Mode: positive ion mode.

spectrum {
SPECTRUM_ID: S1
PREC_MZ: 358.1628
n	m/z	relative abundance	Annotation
1	358.1641	100	precursor
2	206.0789	65	C9H13NNaO3+
3	323.1860	5
4	97.0651	4	C6H9O+
5	317.1369	4	C16H22NaO5+
6	305.1752	3	C18H25O4+
7	95.0857	3	C7H11+
8	317.1742	2
9	107.0855	2
10	121.1014	2
11	277.1799	2
12	291.1602	2
13	323.1481	2
14	287.1644	2
15	123.0806	2
16	109.1012	2
17	309.1342	2
18	109.0650	2
19	93.0703	2
20	125.0234	2
21	153.0183	2
22	145.1016	2
23	111.0807	2
24	113.0599	2
25	203.1066	2
26	295.1546	2
27	159.1174	2
28	147.0809	2
29	263.1290	2
30	175.0756	2
31	281.1754	2
32	217.1236	2
33	161.0965	2
34	173.1330	2
35	221.1172	2
36	155.1070	2
}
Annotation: Best ion formula, uncertain: C18H25NNaO5+. A better scan would help confirm this. Retention time: 7.7 min.

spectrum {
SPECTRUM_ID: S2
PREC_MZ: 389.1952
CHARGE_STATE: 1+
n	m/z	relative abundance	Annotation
1	389.1946	100	precursor
2	371.1845	16	C22H27O5+
3	353.1744	9	C22H25O4+
4	325.1802	9	C21H25O3+
5	107.0858	8	C8H11+
6	109.0647	7	C7H9O+
7	343.1907	7	C21H27O4+
8	149.0962	5	C10H13O+
9	123.0806	5
10	329.1744	5	C20H25O4+
11	157.1013	5	C12H13+
12	109.1011	5	C8H13+
13	371.1471	4
14	171.1169	4	C13H15+
15	133.1011	4	C10H13+
16	93.0700	4	C7H9+
17	131.0856	4	C10H11+
18	121.0648	4	C8H9O+
19	95.0490	4	C6H7O+
20	95.0857	4	C7H11+
21	159.1169	4	C12H15+
22	121.1010	4
23	91.0541	4	C7H7+
24	97.0649	4	C6H9O+
25	161.0966	4	C11H13O+
26	169.1016	4	C13H13+
27	125.0596	4	C7H9O2+
28	145.1016	4	C11H13+
29	83.0493	4	C5H7O+
30	307.1681	3
31	119.0857	3	C9H11+
32	135.0802	3	C9H11O+
33	199.1116	3	C14H15O+
34	357.1312	3
35	297.1852	3	C20H25O2+
36	227.1066	3	C15H15O2+
}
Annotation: Best ion formula, uncertain: C22H29O6+. Retention time: 7.6 min.

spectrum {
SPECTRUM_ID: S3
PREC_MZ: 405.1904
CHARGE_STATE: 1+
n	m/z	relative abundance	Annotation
1	405.1888	100	precursor
2	387.1769	18
3	341.1745	13	C21H25O4+
4	359.1836	12
5	123.0803	10
6	107.0856	10	C8H11+
7	369.1698	9	C22H25O5+
8	121.1015	9
9	323.1644	8	C21H23O3+
10	159.1167	8	C12H15+
11	295.1697	7	C20H23O2+
12	119.0854	7	C9H11+
13	373.1638	7	C21H25O6+
14	327.1578	7
15	171.1172	7	C13H15+
16	161.0961	7	C11H13O+
17	95.0855	7	C7H11+
18	173.0963	6	C12H13O+
19	387.2200	6
20	105.0701	6	C8H9+
21	97.0647	6	C6H9O+
22	125.0962	6	C8H13O+
23	145.1010	6	C11H13+
24	151.0755	6	C9H11O2+
25	369.2075	6
26	95.0493	6	C6H7O+
27	199.1114	6	C14H15O+
28	147.0808	5	C10H11O+
29	183.1173	5	C14H15+
30	81.0701	5	C6H9+
31	185.0963	5	C13H13O+
32	109.0647	5	C7H9O+
33	159.0807	5	C11H11O+
34	173.1329	5	C13H17+
35	323.2012	5
36	137.0594	5	C8H9O2+
}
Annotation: C22H29O7+; most likely C22H28O7 as [M+H]+. No structure assigned. Retention time: 7.6 min.

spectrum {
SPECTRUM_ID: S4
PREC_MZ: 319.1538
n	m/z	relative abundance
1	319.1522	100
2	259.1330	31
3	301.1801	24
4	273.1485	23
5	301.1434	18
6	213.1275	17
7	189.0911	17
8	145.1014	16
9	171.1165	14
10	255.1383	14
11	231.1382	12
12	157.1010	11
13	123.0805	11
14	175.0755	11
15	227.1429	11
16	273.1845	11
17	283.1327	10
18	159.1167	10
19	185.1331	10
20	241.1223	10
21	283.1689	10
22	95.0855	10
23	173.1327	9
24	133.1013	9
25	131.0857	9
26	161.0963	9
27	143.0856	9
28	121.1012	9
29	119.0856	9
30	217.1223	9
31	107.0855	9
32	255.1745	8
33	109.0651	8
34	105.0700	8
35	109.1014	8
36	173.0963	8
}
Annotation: Losses from the precursor: H2O to 301.1434, CH2O2 to 273.1485, C2H4O2 to 259.1330, CH2O2 + H2O to 255.1383. Low-mass fragments fit 173.1327 C13H17+, 171.1165 C13H15+, 159.1167 C12H15+, 157.1010 C12H13+, 145.1014 C11H13+, 143.0856 C11H11+, 133.1013 C10H13+, 131.0857 C10H11+, 119.0856 C9H11+, 109.1014 C8H13+, 109.0651 C7H9O+, 107.0855 C8H11+, 105.0700 C8H9+, 95.0855 C7H11+. No confident formula. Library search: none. Retention time: 7.7 min.

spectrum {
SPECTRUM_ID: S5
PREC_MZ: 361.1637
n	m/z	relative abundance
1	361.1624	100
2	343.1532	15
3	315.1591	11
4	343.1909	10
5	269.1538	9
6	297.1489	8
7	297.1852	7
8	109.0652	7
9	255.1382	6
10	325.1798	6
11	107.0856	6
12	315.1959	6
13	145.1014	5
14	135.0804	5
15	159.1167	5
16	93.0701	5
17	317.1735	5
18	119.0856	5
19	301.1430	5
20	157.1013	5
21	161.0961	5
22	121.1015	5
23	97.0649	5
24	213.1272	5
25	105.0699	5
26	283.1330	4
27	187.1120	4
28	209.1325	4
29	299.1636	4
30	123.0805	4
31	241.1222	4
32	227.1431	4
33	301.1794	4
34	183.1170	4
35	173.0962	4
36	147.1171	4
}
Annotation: Losses from the precursor: H2O to 343.1532, CO2 to 317.1735, CH2O2 to 315.1591, CH2O2 + H2O to 297.1489. Low-mass fragments fit 159.1167 C12H15+, 157.1013 C12H13+, 147.1171 C11H15+, 145.1014 C11H13+, 135.0804 C9H11O+, 119.0856 C9H11+, 109.0652 C7H9O+, 107.0856 C8H11+, 105.0699 C8H9+, 97.0649 C6H9O+, 93.0701 C7H9+. No confident formula. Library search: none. Retention time: 7.6 min.

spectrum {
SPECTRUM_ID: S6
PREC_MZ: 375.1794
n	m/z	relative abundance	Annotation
1	375.1784	100	precursor
2	357.1685	13
3	311.1638	8	C20H23O3+
4	357.2066	8
5	145.1015	6	C11H13+
6	283.1685	6	C19H23O2+
7	93.0701	6	C7H9+
8	107.0856	5	C8H11+
9	329.1749	5	C20H25O4+
10	97.0650	5	C6H9O+
11	123.0804	5
12	119.0854	5	C9H11+
13	311.2011	5
14	343.1541	5	C20H23O5+
15	95.0856	5	C7H11+
16	81.0701	5	C6H9+
17	331.1880	5
18	109.1012	4	C8H13+
19	121.1014	4
20	83.0493	4	C5H7O+
21	199.1120	4	C14H15O+
22	105.0700	4	C8H9+
23	339.1567	4
24	173.0963	4	C12H13O+
25	135.0805	4	C9H11O+
26	109.0648	4	C7H9O+
27	169.1015	4	C13H13+
28	121.0649	4	C8H9O+
29	315.1590	4	C19H23O4+
30	171.1170	4	C13H15+
31	251.1432	4	C18H19O+
32	223.1493	4	C17H19+
33	269.1538	4	C18H21O2+
34	95.0493	4	C6H7O+
35	113.0596	4	C6H9O2+
36	197.1329	4	C15H17+
}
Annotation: Ion formula C21H27O6+; adduct and structure open. Retention time: 7.8 min.

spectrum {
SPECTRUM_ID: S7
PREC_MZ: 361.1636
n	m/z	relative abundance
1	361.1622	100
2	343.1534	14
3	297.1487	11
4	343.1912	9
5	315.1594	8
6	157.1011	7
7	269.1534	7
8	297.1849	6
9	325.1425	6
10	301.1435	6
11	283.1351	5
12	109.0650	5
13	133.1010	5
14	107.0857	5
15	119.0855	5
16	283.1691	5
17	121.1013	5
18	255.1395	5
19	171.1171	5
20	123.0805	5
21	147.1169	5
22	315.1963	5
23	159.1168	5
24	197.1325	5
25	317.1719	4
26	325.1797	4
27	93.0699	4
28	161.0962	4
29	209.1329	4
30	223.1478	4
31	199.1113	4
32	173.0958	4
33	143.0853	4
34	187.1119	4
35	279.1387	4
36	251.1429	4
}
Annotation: Losses from the precursor: H2O to 343.1534, 2 H2O to 325.1425, CH2O2 to 315.1594, CH2O2 + H2O to 297.1487. Low-mass fragments fit 171.1171 C13H15+, 159.1168 C12H15+, 157.1011 C12H13+, 147.1169 C11H15+, 143.0853 C11H11+, 133.1010 C10H13+, 119.0855 C9H11+, 109.0650 C7H9O+, 107.0857 C8H11+, 93.0699 C7H9+. No confident formula. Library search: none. Retention time: 7.5 min.

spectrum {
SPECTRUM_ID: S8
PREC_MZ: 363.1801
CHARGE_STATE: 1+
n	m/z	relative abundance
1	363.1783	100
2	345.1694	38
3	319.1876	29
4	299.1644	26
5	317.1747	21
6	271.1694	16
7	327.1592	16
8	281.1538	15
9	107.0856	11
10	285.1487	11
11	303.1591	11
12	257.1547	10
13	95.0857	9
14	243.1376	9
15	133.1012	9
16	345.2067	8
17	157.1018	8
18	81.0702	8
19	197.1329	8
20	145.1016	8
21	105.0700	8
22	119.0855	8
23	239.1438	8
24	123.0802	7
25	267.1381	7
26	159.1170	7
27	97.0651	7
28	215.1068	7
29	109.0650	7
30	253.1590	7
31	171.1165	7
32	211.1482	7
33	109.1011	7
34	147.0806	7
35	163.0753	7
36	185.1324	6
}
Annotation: Losses from the precursor: H2O to 345.1694, 2 H2O to 327.1592, CH2O2 to 317.1747, CH2O2 + H2O to 299.1644. Low-mass fragments fit 171.1165 C13H15+, 159.1170 C12H15+, 157.1018 C12H13+, 145.1016 C11H13+, 133.1012 C10H13+, 119.0855 C9H11+, 109.1011 C8H13+, 109.0650 C7H9O+, 107.0856 C8H11+, 105.0700 C8H9+, 97.0651 C6H9O+, 95.0857 C7H11+, 81.0702 C6H9+. No confident formula. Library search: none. Retention time: 7.4 min.

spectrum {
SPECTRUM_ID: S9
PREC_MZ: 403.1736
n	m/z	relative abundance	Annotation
1	403.1737	100	precursor
2	385.2050	13
3	385.1580	12
4	119.0856	7	C9H11+
5	105.0701	7	C8H9+
6	339.1968	6
7	367.1908	6
8	95.0858	6	C7H11+
9	109.0652	6	C7H9O+
10	137.0965	6	C9H13O+
11	173.0964	6	C12H13O+
12	359.1839	6	C19H28NaO5+
13	123.0806	6
14	371.1481	5	C19H24NaO6+
15	357.1698	5
16	159.1171	5	C12H15+
17	175.1122	5	C12H15O+
18	147.0806	5	C10H11O+
19	341.1728	5	C19H26NaO4+
20	109.1016	5	C8H13+
21	93.0699	5	C7H9+
22	177.0911	5	C11H13O2+
23	367.1535	5
24	213.1276	4	C15H17O+
25	95.0493	4	C6H7O+
26	187.1123	4	C13H15O+
27	171.1172	4	C13H15+
28	121.1014	4
29	107.0853	4	C8H11+
30	133.1008	4	C10H13+
31	343.1541	4	C20H23O5+
32	225.1275	4	C16H17O+
33	339.1598	4
34	211.1130	4
35	97.0650	4	C6H9O+
36	111.0806	4	C7H11O+
}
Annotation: Best ion formula, uncertain: C20H28NaO7+. Retention time: 7.4 min.

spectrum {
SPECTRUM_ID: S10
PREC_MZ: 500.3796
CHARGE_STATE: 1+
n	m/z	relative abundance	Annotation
1	117.0911	100	C6H13O2+
2	175.1329	39	C9H19O3+
3	233.1748	16	C12H25O4+
4	115.0755	11	C6H11O2+
5	483.3536	6	C24H51O9+
6	99.0442	4	C5H7O2+
7	99.0805	4	C6H11O+
8	97.0649	4	C6H9O+
9	121.1013	4
10	291.2168	4
11	123.0805	4
12	101.0963	3
13	447.3462	3
14	95.0489	3
15	109.0647	3
16	135.0802	3
17	109.1016	3
18	81.0700	3
19	251.1852	3
20	93.0701	3
21	387.1774	3
22	181.0858	2
23	151.0752	2
24	309.2273	2
25	233.1522	2
26	465.2110	2
}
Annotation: Likely PPG (8), CC(O)COC(C)COC(C)COC(C)COC(C)COC(C)COC(C)COC(C)CO (C24H50O9, [M+NH4]+). Class: Organooxygen compounds. Retention time: 7.8 min.
Structure candidates for C24H50O9 [M+NH4]+, most likely first: PPG (8), CC(O)COC(C)COC(C)COC(C)COC(C)COC(C)COC(C)COC(C)CO 0.74; OCCCOCCCOCCCOCCCOCCCOCCCOCCCOCCCO 0.05; CC(O)COC(C)COC(C)COC(C)COCC(C)OCC(C)OCC(C)OCC(C)O 0.04; not listed 0.17

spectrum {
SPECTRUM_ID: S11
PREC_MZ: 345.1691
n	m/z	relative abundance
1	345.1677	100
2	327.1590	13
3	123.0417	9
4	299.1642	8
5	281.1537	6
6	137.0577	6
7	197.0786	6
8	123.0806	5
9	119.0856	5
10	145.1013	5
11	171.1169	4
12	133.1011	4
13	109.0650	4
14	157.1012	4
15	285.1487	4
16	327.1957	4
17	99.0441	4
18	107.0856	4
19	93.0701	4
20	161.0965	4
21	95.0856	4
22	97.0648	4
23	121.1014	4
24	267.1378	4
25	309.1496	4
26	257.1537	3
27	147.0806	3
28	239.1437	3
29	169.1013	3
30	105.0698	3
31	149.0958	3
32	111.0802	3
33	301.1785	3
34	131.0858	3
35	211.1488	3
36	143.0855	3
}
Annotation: Losses from the precursor: H2O to 327.1590, CH2O2 to 299.1642, C2H4O2 to 285.1487, CH2O2 + H2O to 281.1537. Low-mass fragments fit 171.1169 C13H15+, 169.1013 C13H13+, 157.1012 C12H13+, 145.1013 C11H13+, 143.0855 C11H11+, 133.1011 C10H13+, 131.0858 C10H11+, 119.0856 C9H11+, 111.0802 C7H11O+, 109.0650 C7H9O+, 107.0856 C8H11+, 105.0698 C8H9+, 99.0441 C5H7O2+, 97.0648 C6H9O+, 95.0856 C7H11+, 93.0701 C7H9+. No confident formula. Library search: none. Retention time: 7.8 min.

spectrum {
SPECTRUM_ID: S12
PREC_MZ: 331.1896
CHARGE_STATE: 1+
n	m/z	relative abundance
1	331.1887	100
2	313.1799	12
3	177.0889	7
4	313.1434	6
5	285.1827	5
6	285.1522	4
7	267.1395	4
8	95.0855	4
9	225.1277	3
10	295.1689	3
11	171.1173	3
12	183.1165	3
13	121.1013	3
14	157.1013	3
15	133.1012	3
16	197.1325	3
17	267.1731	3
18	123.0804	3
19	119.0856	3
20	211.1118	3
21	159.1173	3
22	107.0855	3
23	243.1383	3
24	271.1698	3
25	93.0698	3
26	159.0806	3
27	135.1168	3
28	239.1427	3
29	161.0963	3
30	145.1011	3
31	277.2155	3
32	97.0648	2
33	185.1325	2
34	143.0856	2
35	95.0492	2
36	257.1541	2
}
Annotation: Losses from the precursor: H2O to 313.1799, 2 H2O to 295.1689, CH2O2 + H2O to 267.1731, C6H10O4 to 185.1325. Low-mass fragments fit 171.1173 C13H15+, 159.1173 C12H15+, 157.1013 C12H13+, 145.1011 C11H13+, 143.0856 C11H11+, 135.1168 C10H15+, 133.1012 C10H13+, 119.0856 C9H11+, 107.0855 C8H11+, 97.0648 C6H9O+, 95.0855 C7H11+, 95.0492 C6H7O+, 93.0698 C7H9+. No confident formula. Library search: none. Retention time: 7.7 min.

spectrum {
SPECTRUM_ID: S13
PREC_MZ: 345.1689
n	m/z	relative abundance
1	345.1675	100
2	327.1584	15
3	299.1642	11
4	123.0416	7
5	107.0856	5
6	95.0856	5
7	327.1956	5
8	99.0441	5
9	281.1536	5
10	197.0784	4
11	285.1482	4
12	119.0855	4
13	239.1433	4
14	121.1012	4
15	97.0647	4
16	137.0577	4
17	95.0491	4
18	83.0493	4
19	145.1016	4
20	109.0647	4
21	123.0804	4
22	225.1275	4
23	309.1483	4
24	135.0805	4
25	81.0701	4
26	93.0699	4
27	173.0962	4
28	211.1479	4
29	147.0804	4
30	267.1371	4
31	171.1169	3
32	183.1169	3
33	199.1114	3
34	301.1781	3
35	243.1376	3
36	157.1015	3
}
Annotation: Losses from the precursor: H2O to 327.1584, CH2O2 to 299.1642, C2H4O2 to 285.1482, CH2O2 + H2O to 281.1536. Low-mass fragments fit 171.1169 C13H15+, 157.1015 C12H13+, 145.1016 C11H13+, 135.0805 C9H11O+, 119.0855 C9H11+, 109.0647 C7H9O+, 107.0856 C8H11+, 99.0441 C5H7O2+, 97.0647 C6H9O+, 95.0856 C7H11+, 95.0491 C6H7O+, 93.0699 C7H9+, 83.0493 C5H7O+, 81.0701 C6H9+. No confident formula. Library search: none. Retention time: 7.6 min.

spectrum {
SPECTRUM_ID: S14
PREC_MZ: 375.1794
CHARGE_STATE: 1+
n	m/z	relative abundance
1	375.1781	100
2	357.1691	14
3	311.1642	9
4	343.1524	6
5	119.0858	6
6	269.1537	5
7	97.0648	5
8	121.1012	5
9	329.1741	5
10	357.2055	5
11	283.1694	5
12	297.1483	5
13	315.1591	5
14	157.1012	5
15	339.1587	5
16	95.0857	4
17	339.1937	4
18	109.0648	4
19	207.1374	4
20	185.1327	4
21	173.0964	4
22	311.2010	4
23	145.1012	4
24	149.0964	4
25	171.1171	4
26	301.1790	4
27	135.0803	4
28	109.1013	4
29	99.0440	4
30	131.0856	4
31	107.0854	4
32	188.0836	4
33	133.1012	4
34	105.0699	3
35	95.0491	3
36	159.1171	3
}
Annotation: Losses from the precursor: H2O to 357.1691, CH4O to 343.1524, CH2O2 to 329.1741, CH2O2 + H2O to 311.1642. Low-mass fragments fit 171.1171 C13H15+, 159.1171 C12H15+, 157.1012 C12H13+, 149.0964 C10H13O+, 145.1012 C11H13+, 135.0803 C9H11O+, 133.1012 C10H13+, 131.0856 C10H11+, 119.0858 C9H11+, 109.1013 C8H13+, 109.0648 C7H9O+, 107.0854 C8H11+, 105.0699 C8H9+, 99.0440 C5H7O2+, 97.0648 C6H9O+, 95.0857 C7H11+, 95.0491 C6H7O+. No confident formula. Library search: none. Retention time: 7.7 min.

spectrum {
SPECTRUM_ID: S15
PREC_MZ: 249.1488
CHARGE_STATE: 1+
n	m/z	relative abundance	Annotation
1	249.1485	100	precursor
2	231.1378	56	C15H19O2+
3	231.1021	50
4	189.1275	42	C13H17O+
5	203.1066	41	C13H15O2+
6	203.1431	32	C14H19O+
7	189.0913	26	C12H13O2+
8	175.0755	26	C11H11O2+
9	119.0856	26	C9H11+
10	159.1169	25	C12H15+
11	185.1325	23	C14H17+
12	145.1014	23	C11H13+
13	161.0962	21	C11H13O+
14	161.1330	20	C12H17+
15	105.0699	20	C8H9+
16	133.1012	19	C10H13+
17	157.1013	19	C12H13+
18	213.1266	19	C15H17O+
19	107.0858	19	C8H11+
20	171.1168	19	C13H15+
21	147.0806	18	C10H11O+
22	143.0855	16	C11H11+
23	131.0857	16	C10H11+
24	121.1012	15
25	147.1170	15	C11H15+
26	175.1113	14	C12H15O+
27	135.0804	13	C9H11O+
28	173.0963	13	C12H13O+
29	191.1070	13	C12H15O2+
30	149.0965	13	C10H13O+
31	81.0702	12	C6H9+
32	109.0650	12	C7H9O+
33	95.0491	11	C6H7O+
34	185.0963	11	C13H13O+
35	165.0910	11	C10H13O2+
36	137.0960	11	C9H13O+
}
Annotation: C15H21O3+; most likely C15H20O3 as [M+H]+. No structure assigned. Retention time: 7.4 min.
Structure candidates for C15H20O3 [M+H]+, most likely first: parthenolide, C=C1C(=O)OC2C1CCC(C)=CCCC1(C)OC21 0.27; Damsin, C=C1C(=O)OC2C1CCC(C)C1CCC(=O)C12C 0.05; Tamaulipin A, C=C1C(=O)OC2C=C(C)CC(O)C=C(C)CCC12 0.05; 2,3-dihydroaromaticin, C=C1C(=O)OC2CC(C)C3CCC(=O)C3(C)CC12 0.04; not listed 0.59

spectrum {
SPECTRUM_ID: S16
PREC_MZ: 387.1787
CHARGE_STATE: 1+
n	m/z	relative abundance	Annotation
1	387.1781	100	precursor
2	369.1690	8	C20H26NaO5+
3	145.1010	6	C11H13+
4	341.1748	5
5	123.0803	5
6	147.0805	4	C10H11O+
7	119.0855	4	C9H11+
8	107.0854	4	C8H11+
9	135.0803	4	C9H11O+
10	369.2076	4
11	197.1324	4	C15H17+
12	157.1011	4	C12H13+
13	123.0421	3	C5H8NaO2+
14	187.1118	3	C13H15O+
15	199.1122	3	C14H15O+
16	109.0648	3	C7H9O+
17	133.1012	3	C10H13+
18	173.0961	3	C12H13O+
19	81.0701	3	C6H9+
20	173.1323	3	C13H17+
21	95.0855	3	C7H11+
22	171.1166	3	C13H15+
23	295.1693	3	C20H23O2+
24	121.1012	3
25	281.1535	3	C19H21O2+
26	137.0960	3	C9H13O+
27	195.1171	3	C15H15+
28	323.1631	3	C19H24NaO3+
29	163.1117	3	C11H15O+
30	159.1163	3	C12H15+
31	355.1533	3	C19H24NaO5+
32	97.0649	3	C6H9O+
33	343.1893	3	C19H28NaO4+
34	111.0804	3	C7H11O+
35	93.0702	3	C7H9+
36	323.1993	3
}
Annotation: Best ion formula, uncertain: C20H28NaO6+. Retention time: 7.6 min.

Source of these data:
Source given for the study: environmental samples
Acquired on: Q Exactive
Preparation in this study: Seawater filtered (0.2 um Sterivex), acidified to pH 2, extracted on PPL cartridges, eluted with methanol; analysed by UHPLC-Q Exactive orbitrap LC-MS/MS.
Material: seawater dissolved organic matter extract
Extract: PPL solid-phase extraction, methanol eluate
Dataset: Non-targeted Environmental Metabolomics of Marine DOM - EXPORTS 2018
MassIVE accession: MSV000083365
